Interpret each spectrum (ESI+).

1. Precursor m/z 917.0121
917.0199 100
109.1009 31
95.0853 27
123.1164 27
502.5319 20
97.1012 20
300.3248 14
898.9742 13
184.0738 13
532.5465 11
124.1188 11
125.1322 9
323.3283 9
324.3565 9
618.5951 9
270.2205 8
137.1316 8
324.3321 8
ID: Low-mass fragments fit 137.1316 C10H17+, 125.1322 C9H17+, 123.1164 C9H15+, 109.1009 C8H13+, 97.1012 C7H13+, 95.0853 C7H11+. RT 74.4 min.

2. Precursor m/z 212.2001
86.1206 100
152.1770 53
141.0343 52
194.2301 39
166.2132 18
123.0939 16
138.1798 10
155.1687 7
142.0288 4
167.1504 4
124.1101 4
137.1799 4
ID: Tentative composition C13H26NO+. Much of the strong signal is not assigned to this ion. RT 73.8 min.

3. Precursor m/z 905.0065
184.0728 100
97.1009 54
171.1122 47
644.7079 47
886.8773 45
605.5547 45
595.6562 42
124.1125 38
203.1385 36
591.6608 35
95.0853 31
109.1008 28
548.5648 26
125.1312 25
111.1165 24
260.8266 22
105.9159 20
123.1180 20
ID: Low-mass fragments fit 171.1122 C8H15N2O2+, 124.1125 C8H14N+, 111.1165 C8H15+, 109.1008 C8H13+, 97.1009 C7H13+, 95.0853 C7H11+. RT 74.2 min.

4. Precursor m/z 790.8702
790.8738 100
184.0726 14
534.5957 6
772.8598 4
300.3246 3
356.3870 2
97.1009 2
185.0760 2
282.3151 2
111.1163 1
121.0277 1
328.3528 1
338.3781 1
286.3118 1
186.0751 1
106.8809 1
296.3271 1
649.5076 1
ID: Precursor loses H2O to 772.8598. Low-mass fragments fit 111.1163 C8H15+, 97.1009 C7H13+. RT 73.4 min.

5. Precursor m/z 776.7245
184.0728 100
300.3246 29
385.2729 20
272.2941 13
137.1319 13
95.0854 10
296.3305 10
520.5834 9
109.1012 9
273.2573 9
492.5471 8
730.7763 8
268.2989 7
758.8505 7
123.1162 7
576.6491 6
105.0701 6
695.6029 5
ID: Low-mass fragments fit 137.1319 C10H17+, 123.1162 C9H15+, 109.1012 C8H13+, 105.0701 C8H9+, 95.0854 C7H11+. RT 74.4 min.

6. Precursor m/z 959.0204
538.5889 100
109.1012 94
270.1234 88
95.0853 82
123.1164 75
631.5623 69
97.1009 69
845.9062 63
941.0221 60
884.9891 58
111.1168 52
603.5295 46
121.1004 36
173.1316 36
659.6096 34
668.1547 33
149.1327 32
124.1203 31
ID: Low-mass fragments fit 173.1316 C13H17+, 149.1327 C11H17+, 123.1164 C9H15+, 121.1004 C9H13+, 111.1168 C8H15+, 109.1012 C8H13+, 97.1009 C7H13+, 95.0853 C7H11+. RT 73.8 min.

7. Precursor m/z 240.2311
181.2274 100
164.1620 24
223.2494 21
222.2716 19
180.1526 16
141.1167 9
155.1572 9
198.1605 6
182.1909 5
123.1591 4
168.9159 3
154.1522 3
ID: Ion formula C15H30NO+; adduct and structure open. This scan alone may not settle the call. Much of the strong signal is not assigned to this ion. RT 75.1 min.

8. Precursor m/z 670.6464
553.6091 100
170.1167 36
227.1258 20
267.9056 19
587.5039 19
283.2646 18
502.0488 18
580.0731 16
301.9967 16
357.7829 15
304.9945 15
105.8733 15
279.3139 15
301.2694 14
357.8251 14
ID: Tentative composition C45H84NO2+. This scan alone may not settle the call. RT 73.6 min.

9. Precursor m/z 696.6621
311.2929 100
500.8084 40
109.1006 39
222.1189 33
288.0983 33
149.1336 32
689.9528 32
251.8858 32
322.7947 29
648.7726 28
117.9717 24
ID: Tentative composition C47H86NO2+. RT 73.5 min.

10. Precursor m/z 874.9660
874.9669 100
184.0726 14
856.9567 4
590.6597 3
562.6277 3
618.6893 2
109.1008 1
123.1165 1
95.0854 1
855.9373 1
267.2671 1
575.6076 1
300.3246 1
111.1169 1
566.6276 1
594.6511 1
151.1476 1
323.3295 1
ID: Precursor loses H2O to 856.9567. Low-mass fragments fit 123.1165 C9H15+, 109.1008 C8H13+, 95.0854 C7H11+. RT 73.8 min.

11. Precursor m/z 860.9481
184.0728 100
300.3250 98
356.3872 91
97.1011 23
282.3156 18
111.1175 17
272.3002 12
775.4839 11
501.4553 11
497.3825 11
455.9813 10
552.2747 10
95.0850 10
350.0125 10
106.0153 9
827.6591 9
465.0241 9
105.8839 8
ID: Low-mass fragments fit 97.1011 C7H13+, 95.0850 C7H11+. RT 74.6 min.

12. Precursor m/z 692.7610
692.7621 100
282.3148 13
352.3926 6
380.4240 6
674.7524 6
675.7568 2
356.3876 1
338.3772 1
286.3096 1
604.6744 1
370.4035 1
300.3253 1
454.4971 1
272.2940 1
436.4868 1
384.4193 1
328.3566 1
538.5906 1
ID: Reads as inorganic or metal-containing ion. This scan alone may not settle the call. RT 74.5 min.

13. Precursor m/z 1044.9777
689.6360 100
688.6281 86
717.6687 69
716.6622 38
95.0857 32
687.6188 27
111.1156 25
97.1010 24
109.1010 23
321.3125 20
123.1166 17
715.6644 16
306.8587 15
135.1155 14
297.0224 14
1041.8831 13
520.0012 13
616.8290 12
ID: Tentative composition C67H128NO6+. The selected precursor is its M+2 isotope peak. RT 73.9 min.

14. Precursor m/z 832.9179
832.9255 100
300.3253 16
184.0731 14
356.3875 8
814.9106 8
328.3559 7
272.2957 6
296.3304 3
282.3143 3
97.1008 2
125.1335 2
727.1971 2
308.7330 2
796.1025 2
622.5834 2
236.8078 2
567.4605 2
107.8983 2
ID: Precursor loses H2O to 814.9106. Low-mass fragments fit 97.1008 C7H13+. RT 74.2 min.

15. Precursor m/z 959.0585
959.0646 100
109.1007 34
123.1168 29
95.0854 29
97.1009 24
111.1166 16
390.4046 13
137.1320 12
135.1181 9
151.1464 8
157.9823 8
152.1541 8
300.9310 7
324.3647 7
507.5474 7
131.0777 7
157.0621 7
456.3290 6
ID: Low-mass fragments fit 137.1320 C10H17+, 123.1168 C9H15+, 111.1166 C8H15+, 109.1007 C8H13+, 97.1009 C7H13+, 95.0854 C7H11+. RT 74.9 min.

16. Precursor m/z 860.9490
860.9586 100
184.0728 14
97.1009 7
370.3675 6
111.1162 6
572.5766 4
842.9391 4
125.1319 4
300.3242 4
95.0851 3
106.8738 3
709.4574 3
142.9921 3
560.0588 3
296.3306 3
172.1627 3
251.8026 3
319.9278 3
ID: Precursor loses H2O to 842.9391. Low-mass fragments fit 125.1319 C9H17+, 111.1162 C8H15+, 97.1009 C7H13+, 95.0851 C7H11+. RT 73.5 min.

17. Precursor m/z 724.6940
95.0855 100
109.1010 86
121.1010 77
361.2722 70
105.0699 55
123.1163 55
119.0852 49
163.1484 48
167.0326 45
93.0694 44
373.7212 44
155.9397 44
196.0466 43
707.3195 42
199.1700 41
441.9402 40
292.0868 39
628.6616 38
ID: Tentative composition C49H90NO2+. RT 74.3 min.

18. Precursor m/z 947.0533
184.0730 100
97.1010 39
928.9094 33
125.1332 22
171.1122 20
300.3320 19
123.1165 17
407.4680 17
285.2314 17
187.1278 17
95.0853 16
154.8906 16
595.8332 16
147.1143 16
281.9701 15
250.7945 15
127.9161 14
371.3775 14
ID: Low-mass fragments fit 171.1122 C8H15N2O2+, 123.1165 C9H15+, 97.1010 C7H13+, 95.0853 C7H11+. RT 74.7 min.

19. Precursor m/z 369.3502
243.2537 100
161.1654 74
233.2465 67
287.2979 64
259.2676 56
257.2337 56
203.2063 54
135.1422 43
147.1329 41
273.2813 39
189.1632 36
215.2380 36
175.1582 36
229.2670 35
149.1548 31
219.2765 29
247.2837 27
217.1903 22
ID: Ion formula C27H45+; adduct and structure open. This scan alone may not settle the call. Much of the strong signal is not assigned to this ion. RT 74.0 min.

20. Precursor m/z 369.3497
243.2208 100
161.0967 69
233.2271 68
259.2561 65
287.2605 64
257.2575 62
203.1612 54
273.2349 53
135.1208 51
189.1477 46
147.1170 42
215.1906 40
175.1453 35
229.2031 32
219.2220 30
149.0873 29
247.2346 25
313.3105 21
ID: Ion formula C27H45+; adduct and structure open. This scan alone may not settle the call. Much of the strong signal is not assigned to this ion. RT 75.0 min.

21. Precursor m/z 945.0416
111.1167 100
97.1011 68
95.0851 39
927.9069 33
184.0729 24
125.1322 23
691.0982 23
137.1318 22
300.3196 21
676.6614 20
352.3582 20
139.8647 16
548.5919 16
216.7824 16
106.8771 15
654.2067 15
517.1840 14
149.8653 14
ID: Low-mass fragments fit 137.1318 C10H17+, 125.1322 C9H17+, 111.1167 C8H15+, 97.1011 C7H13+, 95.0851 C7H11+. RT 74.6 min.

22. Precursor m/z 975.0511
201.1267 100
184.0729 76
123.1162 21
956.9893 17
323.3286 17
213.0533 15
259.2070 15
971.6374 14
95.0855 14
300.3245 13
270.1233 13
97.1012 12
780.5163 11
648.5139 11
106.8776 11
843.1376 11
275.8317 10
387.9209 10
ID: Low-mass fragments fit 123.1162 C9H15+, 97.1012 C7H13+, 95.0855 C7H11+. RT 74.8 min.

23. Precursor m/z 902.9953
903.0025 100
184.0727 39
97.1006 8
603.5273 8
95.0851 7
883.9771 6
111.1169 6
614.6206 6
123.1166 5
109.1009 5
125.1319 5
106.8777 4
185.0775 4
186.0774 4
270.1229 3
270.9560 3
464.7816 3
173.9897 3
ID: Low-mass fragments fit 125.1319 C9H17+, 123.1166 C9H15+, 111.1169 C8H15+, 109.1009 C8H13+, 97.1006 C7H13+, 95.0851 C7H11+. RT 74.1 min.

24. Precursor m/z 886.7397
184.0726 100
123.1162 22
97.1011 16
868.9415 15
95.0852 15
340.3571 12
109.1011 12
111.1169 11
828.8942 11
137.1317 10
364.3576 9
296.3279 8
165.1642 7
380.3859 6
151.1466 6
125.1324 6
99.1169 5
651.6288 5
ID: Low-mass fragments fit 137.1317 C10H17+, 125.1324 C9H17+, 123.1162 C9H15+, 111.1169 C8H15+, 109.1011 C8H13+, 99.1169 C7H15+, 97.1011 C7H13+, 95.0852 C7H11+. RT 73.4 min.

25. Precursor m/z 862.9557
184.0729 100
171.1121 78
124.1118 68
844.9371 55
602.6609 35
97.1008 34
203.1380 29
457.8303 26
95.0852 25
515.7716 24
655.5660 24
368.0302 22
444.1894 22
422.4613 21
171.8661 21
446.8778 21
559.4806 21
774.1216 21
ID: Low-mass fragments fit 124.1118 C8H14N+, 97.1008 C7H13+, 95.0852 C7H11+. RT 73.7 min.

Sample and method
Source: Homo sapiens
MS platform: LTQ Orbitrap Velos
Method: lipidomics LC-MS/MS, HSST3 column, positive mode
Material: primary lung fibroblasts
Time: 0 h
Treatment: icMERS-CoV infection
Dataset: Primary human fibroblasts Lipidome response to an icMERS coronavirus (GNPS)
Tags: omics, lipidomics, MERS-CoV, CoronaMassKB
